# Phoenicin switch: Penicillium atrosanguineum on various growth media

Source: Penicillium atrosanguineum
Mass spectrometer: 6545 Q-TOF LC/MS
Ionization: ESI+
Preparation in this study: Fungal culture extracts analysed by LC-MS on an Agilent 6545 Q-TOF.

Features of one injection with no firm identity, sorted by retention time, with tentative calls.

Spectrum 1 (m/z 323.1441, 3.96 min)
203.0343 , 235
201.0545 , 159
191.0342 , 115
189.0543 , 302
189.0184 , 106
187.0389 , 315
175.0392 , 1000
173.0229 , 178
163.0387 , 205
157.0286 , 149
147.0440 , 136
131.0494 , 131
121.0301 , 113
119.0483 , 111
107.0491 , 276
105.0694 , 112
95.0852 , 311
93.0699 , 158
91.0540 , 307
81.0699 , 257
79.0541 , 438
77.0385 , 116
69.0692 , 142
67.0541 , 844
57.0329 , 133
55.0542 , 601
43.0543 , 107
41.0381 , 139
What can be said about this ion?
Low-mass fragments fit 105.0694 C8H9+, 95.0852 C7H11+, 93.0699 C7H9+, 91.0540 C7H7+, 81.0699 C6H9+, 79.0541 C6H7+, 77.0385 C6H5+, 69.0692 C5H9+, 67.0541 C5H7+, 57.0329 C3H5O+, 55.0542 C4H7+, 43.0543 C3H7+, 41.0381 C3H5+.

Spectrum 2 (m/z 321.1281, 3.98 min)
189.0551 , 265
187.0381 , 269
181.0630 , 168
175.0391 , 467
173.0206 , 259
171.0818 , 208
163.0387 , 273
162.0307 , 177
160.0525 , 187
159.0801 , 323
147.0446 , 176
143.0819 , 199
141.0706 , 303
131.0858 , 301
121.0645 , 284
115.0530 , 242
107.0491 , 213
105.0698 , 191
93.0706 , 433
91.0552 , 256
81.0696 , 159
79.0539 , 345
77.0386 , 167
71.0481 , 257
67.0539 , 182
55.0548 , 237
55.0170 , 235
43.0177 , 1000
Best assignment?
Low-mass fragments fit 141.0706 C11H9+, 131.0858 C10H11+, 105.0698 C8H9+, 93.0706 C7H9+, 81.0696 C6H9+, 79.0539 C6H7+, 77.0386 C6H5+, 67.0539 C5H7+, 55.0548 C4H7+, 55.0170 C3H3O+, 43.0177 C2H3O+.

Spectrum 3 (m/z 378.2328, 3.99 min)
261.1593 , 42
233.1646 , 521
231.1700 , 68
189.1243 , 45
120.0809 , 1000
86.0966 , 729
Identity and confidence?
Low-mass fragments fit 120.0809 C8H10N+, 86.0966 C5H12N+.

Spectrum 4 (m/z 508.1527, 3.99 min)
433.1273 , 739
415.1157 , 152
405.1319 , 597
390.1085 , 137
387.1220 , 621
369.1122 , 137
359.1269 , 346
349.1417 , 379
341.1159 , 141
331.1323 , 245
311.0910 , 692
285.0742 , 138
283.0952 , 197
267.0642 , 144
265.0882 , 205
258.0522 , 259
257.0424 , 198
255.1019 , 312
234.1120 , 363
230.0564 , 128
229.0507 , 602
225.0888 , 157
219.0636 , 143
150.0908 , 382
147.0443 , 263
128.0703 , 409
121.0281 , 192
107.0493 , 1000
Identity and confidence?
Reads as metal adduct ion. (p = 0.57)

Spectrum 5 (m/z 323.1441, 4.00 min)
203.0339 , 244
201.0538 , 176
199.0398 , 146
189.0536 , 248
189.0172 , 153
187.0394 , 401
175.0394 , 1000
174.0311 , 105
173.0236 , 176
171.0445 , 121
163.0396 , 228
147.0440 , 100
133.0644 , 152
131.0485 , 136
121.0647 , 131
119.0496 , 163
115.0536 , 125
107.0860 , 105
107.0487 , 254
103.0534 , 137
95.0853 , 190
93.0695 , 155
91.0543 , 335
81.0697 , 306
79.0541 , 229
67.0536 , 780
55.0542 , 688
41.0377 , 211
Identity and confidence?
Low-mass fragments fit 115.0536 C9H7+, 107.0860 C8H11+, 103.0534 C8H7+, 95.0853 C7H11+, 93.0695 C7H9+, 91.0543 C7H7+, 81.0697 C6H9+, 79.0541 C6H7+, 67.0536 C5H7+, 55.0542 C4H7+, 41.0377 C3H5+.

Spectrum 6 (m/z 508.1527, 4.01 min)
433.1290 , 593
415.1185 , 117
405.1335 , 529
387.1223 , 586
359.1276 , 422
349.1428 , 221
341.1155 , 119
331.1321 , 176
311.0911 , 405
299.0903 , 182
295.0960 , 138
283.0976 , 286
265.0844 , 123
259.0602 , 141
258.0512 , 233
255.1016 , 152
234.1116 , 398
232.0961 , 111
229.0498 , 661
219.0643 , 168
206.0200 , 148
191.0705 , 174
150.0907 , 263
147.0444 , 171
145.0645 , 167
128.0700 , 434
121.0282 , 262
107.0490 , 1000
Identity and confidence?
Reads as metal adduct ion. (p = 0.57)

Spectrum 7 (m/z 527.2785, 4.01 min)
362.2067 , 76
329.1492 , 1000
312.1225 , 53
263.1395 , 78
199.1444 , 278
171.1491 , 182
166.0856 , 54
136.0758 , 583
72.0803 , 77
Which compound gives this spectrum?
Low-mass fragments fit 136.0758 C8H10NO+, 72.0803 C4H10N+.

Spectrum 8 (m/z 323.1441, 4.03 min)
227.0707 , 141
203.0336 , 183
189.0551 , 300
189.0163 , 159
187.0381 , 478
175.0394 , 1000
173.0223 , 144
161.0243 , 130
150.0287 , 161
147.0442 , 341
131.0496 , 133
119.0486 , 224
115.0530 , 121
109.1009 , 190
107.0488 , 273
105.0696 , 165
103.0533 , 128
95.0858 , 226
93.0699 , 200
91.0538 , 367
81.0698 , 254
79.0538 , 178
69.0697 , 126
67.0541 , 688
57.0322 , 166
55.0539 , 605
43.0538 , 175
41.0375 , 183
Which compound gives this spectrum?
Low-mass fragments fit 109.1009 C8H13+, 105.0696 C8H9+, 103.0533 C8H7+, 95.0858 C7H11+, 93.0699 C7H9+, 91.0538 C7H7+, 81.0698 C6H9+, 79.0538 C6H7+, 69.0697 C5H9+, 67.0541 C5H7+, 55.0539 C4H7+, 43.0538 C3H7+, 41.0375 C3H5+.

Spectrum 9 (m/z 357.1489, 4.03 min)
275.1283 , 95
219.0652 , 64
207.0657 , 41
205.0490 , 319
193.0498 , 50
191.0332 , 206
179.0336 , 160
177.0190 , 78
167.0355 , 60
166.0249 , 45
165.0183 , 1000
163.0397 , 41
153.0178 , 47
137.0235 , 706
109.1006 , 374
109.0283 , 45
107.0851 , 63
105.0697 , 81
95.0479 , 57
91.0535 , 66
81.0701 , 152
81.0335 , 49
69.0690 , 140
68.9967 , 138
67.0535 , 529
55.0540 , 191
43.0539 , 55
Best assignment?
Low-mass fragments fit 109.1006 C8H13+, 107.0851 C8H11+, 105.0697 C8H9+, 91.0535 C7H7+, 81.0701 C6H9+, 69.0690 C5H9+, 67.0535 C5H7+, 55.0540 C4H7+, 43.0539 C3H7+.

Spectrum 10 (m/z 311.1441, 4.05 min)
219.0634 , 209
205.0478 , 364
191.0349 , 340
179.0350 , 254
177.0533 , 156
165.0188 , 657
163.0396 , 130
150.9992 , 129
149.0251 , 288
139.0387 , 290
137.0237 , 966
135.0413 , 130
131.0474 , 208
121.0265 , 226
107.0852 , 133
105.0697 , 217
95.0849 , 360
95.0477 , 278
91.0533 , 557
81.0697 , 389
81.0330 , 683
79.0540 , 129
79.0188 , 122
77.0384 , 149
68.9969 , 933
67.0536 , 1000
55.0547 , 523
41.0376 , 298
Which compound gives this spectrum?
Low-mass fragments fit 107.0852 C8H11+, 105.0697 C8H9+, 95.0849 C7H11+, 81.0697 C6H9+, 79.0540 C6H7+, 77.0384 C6H5+, 67.0536 C5H7+, 55.0547 C4H7+, 41.0376 C3H5+.

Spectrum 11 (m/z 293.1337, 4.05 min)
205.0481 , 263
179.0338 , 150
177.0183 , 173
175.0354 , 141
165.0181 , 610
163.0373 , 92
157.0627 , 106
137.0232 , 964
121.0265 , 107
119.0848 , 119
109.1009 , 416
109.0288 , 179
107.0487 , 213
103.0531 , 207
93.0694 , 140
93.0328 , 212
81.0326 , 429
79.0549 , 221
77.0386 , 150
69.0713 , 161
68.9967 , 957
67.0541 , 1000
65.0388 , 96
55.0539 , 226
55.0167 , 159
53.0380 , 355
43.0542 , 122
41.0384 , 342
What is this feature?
Low-mass fragments fit 119.0848 C9H11+, 109.1009 C8H13+, 109.0288 C6H5O2+, 93.0694 C7H9+, 79.0549 C6H7+, 77.0386 C6H5+, 67.0541 C5H7+, 65.0388 C5H5+, 55.0539 C4H7+, 55.0167 C3H3O+, 53.0380 C4H5+, 43.0542 C3H7+, 41.0384 C3H5+.

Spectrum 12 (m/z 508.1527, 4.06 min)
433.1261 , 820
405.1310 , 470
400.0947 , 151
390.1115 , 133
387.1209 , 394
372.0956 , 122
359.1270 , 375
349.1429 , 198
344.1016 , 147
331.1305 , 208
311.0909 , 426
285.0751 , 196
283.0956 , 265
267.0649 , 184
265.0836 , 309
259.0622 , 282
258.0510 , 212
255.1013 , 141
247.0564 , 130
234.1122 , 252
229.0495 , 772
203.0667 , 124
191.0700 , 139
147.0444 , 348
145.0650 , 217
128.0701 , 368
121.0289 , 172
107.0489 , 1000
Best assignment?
Reads as metal adduct ion. (p = 0.57)

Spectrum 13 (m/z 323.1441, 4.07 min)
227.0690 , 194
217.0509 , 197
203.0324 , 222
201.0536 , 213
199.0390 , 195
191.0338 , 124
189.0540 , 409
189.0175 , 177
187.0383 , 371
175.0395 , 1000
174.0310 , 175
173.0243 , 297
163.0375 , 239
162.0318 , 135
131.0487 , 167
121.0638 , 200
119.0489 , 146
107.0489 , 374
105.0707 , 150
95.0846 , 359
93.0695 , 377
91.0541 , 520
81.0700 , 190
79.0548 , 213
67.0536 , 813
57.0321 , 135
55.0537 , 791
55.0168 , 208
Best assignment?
Low-mass fragments fit 105.0707 C8H9+, 93.0695 C7H9+, 91.0541 C7H7+, 81.0700 C6H9+, 79.0548 C6H7+, 67.0536 C5H7+, 55.0537 C4H7+, 55.0168 C3H3O+.

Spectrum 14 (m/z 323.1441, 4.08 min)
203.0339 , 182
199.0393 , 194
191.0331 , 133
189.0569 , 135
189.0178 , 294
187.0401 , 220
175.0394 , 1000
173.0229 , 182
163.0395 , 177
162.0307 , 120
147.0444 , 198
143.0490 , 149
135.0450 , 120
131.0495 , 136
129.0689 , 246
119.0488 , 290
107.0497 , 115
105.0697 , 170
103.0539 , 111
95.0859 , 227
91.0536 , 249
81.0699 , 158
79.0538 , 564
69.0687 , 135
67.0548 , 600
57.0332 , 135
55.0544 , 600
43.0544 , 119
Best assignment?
Low-mass fragments fit 107.0497 C7H7O+, 105.0697 C8H9+, 103.0539 C8H7+, 95.0859 C7H11+, 91.0536 C7H7+, 81.0699 C6H9+, 79.0538 C6H7+, 69.0687 C5H9+, 67.0548 C5H7+, 57.0332 C3H5O+, 55.0544 C4H7+, 43.0544 C3H7+.

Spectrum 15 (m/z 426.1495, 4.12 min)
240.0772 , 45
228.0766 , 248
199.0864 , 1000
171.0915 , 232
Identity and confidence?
Formula candidates: C18H24N3O9+ 0.68. Top candidate: [M+H]+ of C18H23N3O9. Assuming C18H24N3O9+: fragment formulas: 228.0766 C12H10N3O2+, 199.0864 C12H11N2O+, 171.0915 C11H11N2+.
